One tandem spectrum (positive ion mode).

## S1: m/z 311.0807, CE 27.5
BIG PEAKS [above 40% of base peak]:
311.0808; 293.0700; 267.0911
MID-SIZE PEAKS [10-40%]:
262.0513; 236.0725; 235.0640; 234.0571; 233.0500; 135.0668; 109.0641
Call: Ion C12H15N4O4S+, likely [M+H]+ of C12H14N4O4S; structure open.
Fragment ions: 109.0641 C5H7N3+•; 135.0668 C6H7N4+ loss of C6H8O4S; 233.0500 C10H9N4OS+ loss of C2H6O3; 234.0571 C10H10N4OS+•; 236.0725 C10H12N4OS+•; 267.0911 C11H15N4O2S+ loss of CO2; 311.0808 C12H15N4O4S+ (precursor)

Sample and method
Study organism: Marchantia polymorpha
Mass spectrometer: Q Exactive
Study: Reference metabolome of Marchantia polymorpha, several tissues, redundant spectra removed
